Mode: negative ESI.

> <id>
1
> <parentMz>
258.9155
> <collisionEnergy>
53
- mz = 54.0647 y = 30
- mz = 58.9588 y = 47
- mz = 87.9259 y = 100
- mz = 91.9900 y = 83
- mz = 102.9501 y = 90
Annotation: Reads as inorganic or metal-containing ion. tR 808 s.

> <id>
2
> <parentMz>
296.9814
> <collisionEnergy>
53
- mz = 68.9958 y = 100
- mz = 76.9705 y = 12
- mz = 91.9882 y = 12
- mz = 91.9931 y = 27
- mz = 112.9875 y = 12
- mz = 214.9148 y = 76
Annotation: Tentative composition C5H4F6NaO6-. This ion alone may not settle the call. tR 799 s.

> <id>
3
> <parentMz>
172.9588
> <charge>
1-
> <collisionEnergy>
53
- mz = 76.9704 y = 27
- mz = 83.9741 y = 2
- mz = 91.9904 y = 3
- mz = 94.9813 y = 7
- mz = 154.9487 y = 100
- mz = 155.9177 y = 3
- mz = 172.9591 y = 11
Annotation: Reads as inorganic or metal-containing ion. tR 798 s.

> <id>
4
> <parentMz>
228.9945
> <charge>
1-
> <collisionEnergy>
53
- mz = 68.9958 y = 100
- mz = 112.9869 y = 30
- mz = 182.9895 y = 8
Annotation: Tentative composition C4H3F6O4-. tR 808 s.
Fragment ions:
  182.9895 C3HF6O2- (CH2O2 lost)
  68.9958 CF3-

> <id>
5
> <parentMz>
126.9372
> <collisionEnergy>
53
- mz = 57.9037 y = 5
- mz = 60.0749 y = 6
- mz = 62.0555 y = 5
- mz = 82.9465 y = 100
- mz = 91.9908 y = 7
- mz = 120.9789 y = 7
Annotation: Reads as inorganic or metal-containing ion. tR 824 s.

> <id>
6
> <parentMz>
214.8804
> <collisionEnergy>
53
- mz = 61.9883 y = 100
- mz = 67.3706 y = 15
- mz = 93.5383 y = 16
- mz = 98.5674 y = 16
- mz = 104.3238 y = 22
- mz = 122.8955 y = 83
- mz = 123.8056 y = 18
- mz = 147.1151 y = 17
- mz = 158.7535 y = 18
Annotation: Reads as inorganic or metal-containing ion. This scan alone may not settle the call. tR 818 s.

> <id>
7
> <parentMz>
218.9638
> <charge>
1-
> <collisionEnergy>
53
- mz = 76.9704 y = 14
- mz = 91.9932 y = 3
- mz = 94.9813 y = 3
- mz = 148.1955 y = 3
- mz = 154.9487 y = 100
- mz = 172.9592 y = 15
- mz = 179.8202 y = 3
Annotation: Tentative composition C3H7O7S2-. tR 824 s.
Fragment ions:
  172.9592 C2H5O5S2- (CH2O2 lost)
  154.9487 C2H3O4S2- (CH2O2 + H2O lost)
  76.9704 CHO2S-

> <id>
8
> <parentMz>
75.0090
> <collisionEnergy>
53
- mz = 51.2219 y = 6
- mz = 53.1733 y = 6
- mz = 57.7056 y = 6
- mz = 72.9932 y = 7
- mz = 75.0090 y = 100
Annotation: Tentative composition C2H3O3-. Possibly formed in the source. tR 808 s.

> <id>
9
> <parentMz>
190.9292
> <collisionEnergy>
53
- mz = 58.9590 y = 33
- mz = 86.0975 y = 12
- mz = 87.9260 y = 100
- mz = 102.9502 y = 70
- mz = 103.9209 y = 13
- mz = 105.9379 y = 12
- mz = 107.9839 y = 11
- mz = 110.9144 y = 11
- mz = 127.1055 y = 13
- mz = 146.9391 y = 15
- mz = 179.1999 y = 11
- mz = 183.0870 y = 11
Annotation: Reads as inorganic or metal-containing ion. tR 805 s.

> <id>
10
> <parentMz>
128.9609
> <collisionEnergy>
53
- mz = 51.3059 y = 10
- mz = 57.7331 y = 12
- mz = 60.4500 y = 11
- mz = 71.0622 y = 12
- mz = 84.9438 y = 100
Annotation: Reads as inorganic or metal-containing ion. This scan alone may not settle the call. The spectrum may be mixed. tR 818 s.

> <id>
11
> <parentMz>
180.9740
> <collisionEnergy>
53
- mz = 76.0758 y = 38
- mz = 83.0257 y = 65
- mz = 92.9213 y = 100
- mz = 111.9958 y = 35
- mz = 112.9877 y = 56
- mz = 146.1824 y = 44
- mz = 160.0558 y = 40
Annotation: Reads as inorganic or metal-containing ion. tR 801 s.

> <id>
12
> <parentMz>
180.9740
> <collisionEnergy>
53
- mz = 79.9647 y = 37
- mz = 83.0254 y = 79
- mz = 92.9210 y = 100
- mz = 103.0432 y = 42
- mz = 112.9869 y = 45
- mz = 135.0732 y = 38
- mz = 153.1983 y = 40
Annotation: Reads as inorganic or metal-containing ion. tR 827 s.

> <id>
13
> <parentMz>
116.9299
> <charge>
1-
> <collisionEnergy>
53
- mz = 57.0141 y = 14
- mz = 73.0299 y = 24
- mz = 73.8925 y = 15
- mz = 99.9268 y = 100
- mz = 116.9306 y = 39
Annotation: Reads as inorganic or metal-containing ion. tR 821 s.

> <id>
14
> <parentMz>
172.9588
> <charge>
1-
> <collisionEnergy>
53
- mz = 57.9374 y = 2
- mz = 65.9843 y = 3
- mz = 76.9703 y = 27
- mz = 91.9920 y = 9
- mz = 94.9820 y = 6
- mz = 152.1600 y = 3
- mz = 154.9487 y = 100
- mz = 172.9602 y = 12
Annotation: Reads as inorganic or metal-containing ion. tR 824 s.

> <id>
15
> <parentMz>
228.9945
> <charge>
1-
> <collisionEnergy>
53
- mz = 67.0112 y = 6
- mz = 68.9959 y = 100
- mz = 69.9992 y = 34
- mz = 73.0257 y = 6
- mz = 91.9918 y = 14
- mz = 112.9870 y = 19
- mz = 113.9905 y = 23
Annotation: Ion formula C4H3F6O4-; adduct and structure open. Likely class: Organooxygen compounds. This scan alone may not settle the call. tR 821 s.
Fragment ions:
  68.9959 CF3-

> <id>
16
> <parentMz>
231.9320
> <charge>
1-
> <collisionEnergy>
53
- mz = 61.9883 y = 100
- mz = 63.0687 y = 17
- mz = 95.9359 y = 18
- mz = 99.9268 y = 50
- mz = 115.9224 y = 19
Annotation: Reads as inorganic or metal-containing ion. This scan alone may not settle the call. tR 821 s.

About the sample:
Instrument: Thermo Q Exactive Orbitrap
Study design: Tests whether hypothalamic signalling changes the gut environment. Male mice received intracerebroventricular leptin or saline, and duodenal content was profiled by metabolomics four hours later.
Run type: blank
Data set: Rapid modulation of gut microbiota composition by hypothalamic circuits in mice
